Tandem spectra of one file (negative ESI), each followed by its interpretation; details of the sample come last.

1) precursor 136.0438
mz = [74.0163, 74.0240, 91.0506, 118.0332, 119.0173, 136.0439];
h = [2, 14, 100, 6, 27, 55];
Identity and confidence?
Best ion formula, uncertain: C4H10NO2S-. Much of the strong signal is not assigned to this ion. Observed at 695 s. Collision energy 77.

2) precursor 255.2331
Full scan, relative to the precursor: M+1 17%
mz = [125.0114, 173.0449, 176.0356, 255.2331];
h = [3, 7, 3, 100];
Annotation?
Best ion formula, uncertain: C16H31O2-. Observed at 692 s. Collision energy 77.

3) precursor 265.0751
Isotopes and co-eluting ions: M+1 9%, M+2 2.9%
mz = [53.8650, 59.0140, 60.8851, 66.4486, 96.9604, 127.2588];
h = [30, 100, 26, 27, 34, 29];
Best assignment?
Best ion formula, uncertain: C10H17O6S-. This scan alone may not settle the call. Observed at 696 s. Collision energy 77.
Assigned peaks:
  96.9604: HO4S-
  59.0140: C2H3O2-

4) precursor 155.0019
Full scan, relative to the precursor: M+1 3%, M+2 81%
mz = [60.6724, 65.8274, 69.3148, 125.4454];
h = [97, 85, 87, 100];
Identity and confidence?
Best ion formula, uncertain: C3H7O5S-. This scan alone may not settle the call. Much of the strong signal is not assigned to this ion. Observed at 696 s. Collision energy 77.

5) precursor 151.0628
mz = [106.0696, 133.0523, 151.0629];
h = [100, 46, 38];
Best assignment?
Best ion formula, uncertain: C6H7N4O-. This scan alone may not settle the call. Much of the strong signal is not assigned to this ion. Observed at 691 s. Collision energy 77.

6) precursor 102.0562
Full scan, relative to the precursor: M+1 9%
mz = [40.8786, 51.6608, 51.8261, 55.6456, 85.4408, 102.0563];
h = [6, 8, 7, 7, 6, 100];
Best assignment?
Ion formula C4H8NO2-; adduct and structure open. This scan alone may not settle the call. Observed at 693 s. Collision energy 77.

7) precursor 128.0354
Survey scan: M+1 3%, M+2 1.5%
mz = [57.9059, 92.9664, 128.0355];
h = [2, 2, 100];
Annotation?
Ion formula C5H6NO3-; adduct and structure open. This scan alone may not settle the call. Observed at 691 s. Collision energy 77.

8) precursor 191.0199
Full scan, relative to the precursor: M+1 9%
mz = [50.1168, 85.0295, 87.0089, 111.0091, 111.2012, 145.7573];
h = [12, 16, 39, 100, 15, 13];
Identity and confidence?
Tentatively Citric acid, O=C(O)CC(O)(CC(=O)O)C(=O)O or a related isomer (C6H8O7, [M-H]-). Observed at 692 s. Collision energy 77.
Assigned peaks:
  111.0091: C5H3O3- (CH4O4 lost)
  87.0089: C3H3O3-
  85.0295: C4H5O2-
Chance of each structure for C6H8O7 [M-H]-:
  0.34 Citric acid, O=C(O)CC(O)(CC(=O)O)C(=O)O
  0.07 2-(dioxiran-3-ylmethyl)-2-hydroxybutanedioic acid, O=C(O)CC(O)(CC1OO1)C(=O)O
  0.06 2-[(3R)-3,5,5-trihydroxy-2-oxooxolan-3-yl]acetic acid, O=C(O)CC1(O)CC(O)(O)OC1=O
  0.03 2-(1-hydroperoxyethenyl)-2-hydroxybutanedioic acid, C=C(OO)C(O)(CC(=O)O)C(=O)O
  0.50 none of these

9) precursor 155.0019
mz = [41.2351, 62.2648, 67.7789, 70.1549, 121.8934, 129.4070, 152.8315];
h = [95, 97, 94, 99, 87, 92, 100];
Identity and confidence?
Best ion formula, uncertain: C3H7O5S-. This scan alone may not settle the call. Much of the strong signal is not assigned to this ion. Observed at 692 s. Collision energy 77.

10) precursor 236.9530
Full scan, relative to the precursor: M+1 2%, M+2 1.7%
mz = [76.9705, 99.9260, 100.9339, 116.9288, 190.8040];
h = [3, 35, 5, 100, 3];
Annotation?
Likely inorganic or metal-containing ion. This scan alone may not settle the call. Observed at 694 s. Collision energy 77.

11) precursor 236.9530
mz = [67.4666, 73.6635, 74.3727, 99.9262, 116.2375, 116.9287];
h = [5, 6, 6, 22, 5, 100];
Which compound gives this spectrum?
Likely inorganic or metal-containing ion. This scan alone may not settle the call. Observed at 691 s. Collision energy 77.

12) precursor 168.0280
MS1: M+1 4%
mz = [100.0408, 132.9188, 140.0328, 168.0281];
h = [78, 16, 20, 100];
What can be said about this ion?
Likely salt cluster ion: C5H7NO4Na-. This scan alone may not settle the call. Observed at 692 s. Collision energy 77.

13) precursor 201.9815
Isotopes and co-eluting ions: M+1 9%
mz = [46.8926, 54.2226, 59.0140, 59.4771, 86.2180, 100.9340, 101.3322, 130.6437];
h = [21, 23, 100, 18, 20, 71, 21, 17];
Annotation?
Likely inorganic or metal-containing ion. This scan alone may not settle the call. Observed at 692 s. Collision energy 77.

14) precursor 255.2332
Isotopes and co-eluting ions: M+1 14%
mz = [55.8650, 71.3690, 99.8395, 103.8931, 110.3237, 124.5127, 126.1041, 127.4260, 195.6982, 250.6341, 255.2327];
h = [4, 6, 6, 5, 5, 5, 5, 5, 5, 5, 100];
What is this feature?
Ion formula C16H31O2-; adduct and structure open. This scan alone may not settle the call. Observed at 695 s. Collision energy 77.

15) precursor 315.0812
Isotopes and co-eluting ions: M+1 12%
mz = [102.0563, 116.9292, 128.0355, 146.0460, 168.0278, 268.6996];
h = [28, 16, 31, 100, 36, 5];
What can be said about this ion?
No confident match or formula. Observed at 690 s. Collision energy 77.

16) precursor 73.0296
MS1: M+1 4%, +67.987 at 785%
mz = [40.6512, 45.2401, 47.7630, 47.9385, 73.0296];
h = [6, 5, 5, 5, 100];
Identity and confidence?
Best ion formula, uncertain: C3H5O2-. This scan alone may not settle the call. Observed at 695 s. Collision energy 77.

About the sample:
Sample origin: Escherichia coli
Acquired on: Thermo Orbitrap Exploris 240
Sample metadata: dose: 4x MIC; time: 4 h; material: bacterial cell pellet; strain: clinical isolate
Dataset: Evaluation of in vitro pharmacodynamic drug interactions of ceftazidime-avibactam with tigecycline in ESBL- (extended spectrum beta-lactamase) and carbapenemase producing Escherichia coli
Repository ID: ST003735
